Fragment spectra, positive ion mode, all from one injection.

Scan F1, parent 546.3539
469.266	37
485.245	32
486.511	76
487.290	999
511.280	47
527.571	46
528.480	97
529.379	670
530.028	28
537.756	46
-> Tentative composition C26H54NNaO7P+. This scan alone may not settle the call. Much of the strong signal is not assigned to this ion. RT = 9.1 min

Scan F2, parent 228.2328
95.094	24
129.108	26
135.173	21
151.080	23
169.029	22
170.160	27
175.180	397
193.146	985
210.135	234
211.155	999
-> Composition C14H30NO+; not identified further. This scan alone may not settle the call. Much of the strong signal is not assigned to this ion. RT = 9.6 min

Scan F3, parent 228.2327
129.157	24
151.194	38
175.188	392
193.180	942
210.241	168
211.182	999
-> Tentative composition C14H30NO+. This scan alone may not settle the call. Much of the strong signal is not assigned to this ion. RT = 10.2 min

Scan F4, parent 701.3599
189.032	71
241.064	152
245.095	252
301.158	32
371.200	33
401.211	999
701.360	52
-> Tentative composition C35H59O10P2+. Confidence 0.75. RT = 8.4 min

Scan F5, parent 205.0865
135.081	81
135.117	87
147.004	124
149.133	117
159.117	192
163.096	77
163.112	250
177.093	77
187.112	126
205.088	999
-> Mass differences fit CO to 177.093. Tentative composition C12H13O3+. RT = 9.8 min

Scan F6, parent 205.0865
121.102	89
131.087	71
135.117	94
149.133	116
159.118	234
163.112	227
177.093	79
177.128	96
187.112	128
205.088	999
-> Mass differences fit CO to 177.093, C2H2O3 to 131.087. Tentative composition C12H13O3+. This scan alone may not settle the call. RT = 9.4 min

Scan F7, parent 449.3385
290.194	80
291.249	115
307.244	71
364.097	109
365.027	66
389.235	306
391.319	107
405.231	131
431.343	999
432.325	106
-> Tentative composition C26H45N2O4+. This scan alone may not settle the call. Much of the strong signal is not assigned to this ion. RT = 11.4 min

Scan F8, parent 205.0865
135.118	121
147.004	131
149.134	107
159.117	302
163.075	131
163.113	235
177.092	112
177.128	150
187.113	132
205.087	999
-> Mass differences fit CO to 177.092, C2H2O to 163.075. Tentative composition C12H13O3+. This scan alone may not settle the call. RT = 10.6 min

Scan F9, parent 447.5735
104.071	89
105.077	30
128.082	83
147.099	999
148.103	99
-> Low-mass fragments fit 128.082 C5H10N3O+, 104.071 C4H10NO2+. No formula scored well. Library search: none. RT = 11.8 min

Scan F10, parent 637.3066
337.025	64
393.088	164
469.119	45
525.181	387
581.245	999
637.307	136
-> Mass differences fit C4H8 to 581.245. Formula candidates: C29H49O15+ (score 0.48, explains 92%); C27H50NaO15+ (score 0.40, explains 100%). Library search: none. RT = 8.3 min

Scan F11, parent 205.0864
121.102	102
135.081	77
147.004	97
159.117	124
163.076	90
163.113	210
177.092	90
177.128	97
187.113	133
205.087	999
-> Mass differences fit CO to 177.092, C2H2O to 163.076. Tentative composition C12H13O3+. This scan alone may not settle the call. RT = 12.3 min

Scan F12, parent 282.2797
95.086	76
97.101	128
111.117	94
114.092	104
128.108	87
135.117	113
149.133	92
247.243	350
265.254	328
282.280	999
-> Mass differences fit NH3 to 265.254, H2O + NH3 to 247.243. A weak lead: FA 18:1 amide, C18H35NO, [M+H]+. Confidence 0.61. RT = 9.4 min

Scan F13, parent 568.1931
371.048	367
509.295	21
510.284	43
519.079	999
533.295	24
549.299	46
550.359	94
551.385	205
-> Likely siloxane background ion. This scan alone may not settle the call. Confidence 0.93. RT = 11.1 min

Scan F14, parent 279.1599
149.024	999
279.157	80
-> Likely formula C16H22O4 ([M+H]+, ion C16H23O4+). Likely class: Benzene and substituted derivatives. Confidence 0.88. RT = 10.6 min.
Structure candidates for C16H22O4 [M+H]+, most likely first: 0.30 Dibutyl phthalate, CCCCOC(=O)c1ccccc1C(=O)OCCCC | 0.07 Diisobutyl phthalate, CC(C)COC(=O)c1ccccc1C(=O)OCC(C)C | 0.07 Octyl hydrogen phthalate, CCCCCCCCOC(=O)c1ccccc1C(=O)O | 0.56 not listed

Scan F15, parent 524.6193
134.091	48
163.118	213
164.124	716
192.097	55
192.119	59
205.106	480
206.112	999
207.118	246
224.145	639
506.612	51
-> Likely inorganic or metal-containing ion. This scan alone may not settle the call. Confidence 0.78. RT = 11.8 min

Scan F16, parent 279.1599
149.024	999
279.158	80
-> Likely formula C16H22O4 ([M+H]+, ion C16H23O4+). Likely class: Benzene and substituted derivatives. This scan alone may not settle the call. Confidence 0.90. RT = 12.6 min.
Structure candidates for C16H22O4 [M+H]+, most likely first: 0.47 Dibutyl phthalate, CCCCOC(=O)c1ccccc1C(=O)OCCCC | 0.04 Octyl hydrogen phthalate, CCCCCCCCOC(=O)c1ccccc1C(=O)O | 0.03 Diisobutyl phthalate, CC(C)COC(=O)c1ccccc1C(=O)OCC(C)C | 0.46 not listed

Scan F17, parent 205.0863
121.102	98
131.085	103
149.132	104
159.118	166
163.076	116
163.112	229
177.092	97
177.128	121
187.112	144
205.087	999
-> Mass differences fit CO to 177.092, C2H2O to 163.076, C2H2O3 to 131.085. Tentative composition C12H13O3+. This scan alone may not settle the call. RT = 12.9 min

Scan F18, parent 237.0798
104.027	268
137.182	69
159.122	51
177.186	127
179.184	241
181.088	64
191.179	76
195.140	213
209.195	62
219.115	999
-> Tentative composition C12H14ClN2O+. This scan alone may not settle the call. Much of the strong signal is not assigned to this ion. RT = 10.0 min

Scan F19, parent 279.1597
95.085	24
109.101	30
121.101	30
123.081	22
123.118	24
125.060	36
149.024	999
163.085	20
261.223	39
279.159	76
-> [M+H]+ of C16H22O4; a weak lead is Dibutyl phthalate, CCCCOC(=O)c1ccccc1C(=O)OCCCC or something close to it. Likely class: Benzene and substituted derivatives. Confidence 0.51. RT = 8.4 min.
Structure candidates for C16H22O4 [M+H]+, most likely first: 0.51 Dibutyl phthalate, CCCCOC(=O)c1ccccc1C(=O)OCCCC | 0.07 Diisobutyl phthalate, CC(C)COC(=O)c1ccccc1C(=O)OCC(C)C | 0.05 MEHP, CCCCC(CC)COC(=O)c1ccccc1C(=O)O | 0.37 not listed

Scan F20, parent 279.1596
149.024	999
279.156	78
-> Likely formula C16H22O4 ([M+H]+, ion C16H23O4+). Likely class: Benzene and substituted derivatives. Confidence 0.81. RT = 10.0 min.
Structure candidates for C16H22O4 [M+H]+, most likely first: 0.27 Dibutyl phthalate, CCCCOC(=O)c1ccccc1C(=O)OCCCC | 0.07 Octyl hydrogen phthalate, CCCCCCCCOC(=O)c1ccccc1C(=O)O | 0.07 Diisobutyl phthalate, CC(C)COC(=O)c1ccccc1C(=O)OCC(C)C | 0.59 not listed

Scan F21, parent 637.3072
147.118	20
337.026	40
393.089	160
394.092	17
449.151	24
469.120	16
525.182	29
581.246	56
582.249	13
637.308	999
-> Mass differences fit C4H8 to 581.246. Tentative composition C33H51O8P2+. Confidence 0.58. RT = 9.5 min.
Structure candidates for C33H50O8P2 [M+H]+, most likely first: 0.47 CC(C)(C)c1ccc(OP2(=O)OCC3(CO2)COP(=O)(Oc2ccc(C(C)(C)C)cc2C(C)(C)C)OC3)c(C(C)(C)C)c1 | 0.53 not listed

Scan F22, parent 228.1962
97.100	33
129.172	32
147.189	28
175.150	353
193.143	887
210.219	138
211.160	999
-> Tentative composition C13H26NO2+. This scan alone may not settle the call. Much of the strong signal is not assigned to this ion. RT = 10.3 min

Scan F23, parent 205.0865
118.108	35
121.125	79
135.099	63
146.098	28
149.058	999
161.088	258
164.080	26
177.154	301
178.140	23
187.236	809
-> Tentative composition C12H13O3+. This scan alone may not settle the call. Much of the strong signal is not assigned to this ion. RT = 8.5 min

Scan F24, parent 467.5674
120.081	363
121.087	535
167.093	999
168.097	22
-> Low-mass fragments fit 167.093 C7H11N4O+, 120.081 C8H10N+. No formula scored well. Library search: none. RT = 8.3 min

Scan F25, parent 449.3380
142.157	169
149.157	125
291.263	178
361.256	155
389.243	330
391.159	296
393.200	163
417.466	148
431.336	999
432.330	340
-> Tentative composition C26H45N2O4+. This scan alone may not settle the call. Much of the strong signal is not assigned to this ion. RT = 12.4 min

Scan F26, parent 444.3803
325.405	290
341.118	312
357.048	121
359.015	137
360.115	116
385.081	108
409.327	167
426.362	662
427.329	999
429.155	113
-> Likely siloxane background ion. This scan alone may not settle the call. Confidence 0.93. RT = 10.3 min

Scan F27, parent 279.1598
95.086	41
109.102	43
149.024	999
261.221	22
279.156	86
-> [M+H]+ of C16H22O4; a weak lead is Dibutyl phthalate, CCCCOC(=O)c1ccccc1C(=O)OCCCC or something close to it. Likely class: Benzene and substituted derivatives. Confidence 0.52. RT = 8.9 min.
Structure candidates for C16H22O4 [M+H]+, most likely first: 0.52 Dibutyl phthalate, CCCCOC(=O)c1ccccc1C(=O)OCCCC | 0.07 Diisobutyl phthalate, CC(C)COC(=O)c1ccccc1C(=O)OCC(C)C | 0.05 MEHP, CCCCC(CC)COC(=O)c1ccccc1C(=O)O | 0.36 not listed

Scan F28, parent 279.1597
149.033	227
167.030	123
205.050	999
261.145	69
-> Composition C16H23O4+; not identified further. This scan alone may not settle the call. Much of the strong signal is not assigned to this ion. RT = 11.2 min

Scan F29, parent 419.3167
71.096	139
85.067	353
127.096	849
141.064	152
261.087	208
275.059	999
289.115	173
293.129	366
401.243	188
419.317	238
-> Composition C26H43O4+; not identified further. This scan alone may not settle the call. Much of the strong signal is not assigned to this ion. RT = 13.1 min

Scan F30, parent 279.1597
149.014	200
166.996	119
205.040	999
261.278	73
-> Composition C16H23O4+; not identified further. This scan alone may not settle the call. Much of the strong signal is not assigned to this ion. RT = 11.9 min

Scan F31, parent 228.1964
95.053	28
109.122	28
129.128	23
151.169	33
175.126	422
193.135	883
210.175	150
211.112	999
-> Tentative composition C13H26NO2+. This scan alone may not settle the call. Much of the strong signal is not assigned to this ion. RT = 9.7 min

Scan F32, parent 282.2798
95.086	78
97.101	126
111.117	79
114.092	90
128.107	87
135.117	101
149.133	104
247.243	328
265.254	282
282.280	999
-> Mass differences fit NH3 to 265.254, H2O + NH3 to 247.243. A weak lead: FA 18:1 amide, C18H35NO, [M+H]+. Confidence 0.61. RT = 9.8 min

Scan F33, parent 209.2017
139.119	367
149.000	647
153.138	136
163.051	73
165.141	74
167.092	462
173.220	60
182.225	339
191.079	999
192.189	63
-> Mass differences fit C4H8 to 153.138. No formula scored well. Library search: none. RT = 10.4 min

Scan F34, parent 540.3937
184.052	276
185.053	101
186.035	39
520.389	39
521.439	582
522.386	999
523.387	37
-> Tentative composition C27H57NO7P+. The selected precursor is its M+2 isotope peak. RT = 10.0 min

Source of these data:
Acquired on: LTQ Velos ETD
Method: lipidomics LC-MS/MS positive mode
Run type: pooled QC
Study: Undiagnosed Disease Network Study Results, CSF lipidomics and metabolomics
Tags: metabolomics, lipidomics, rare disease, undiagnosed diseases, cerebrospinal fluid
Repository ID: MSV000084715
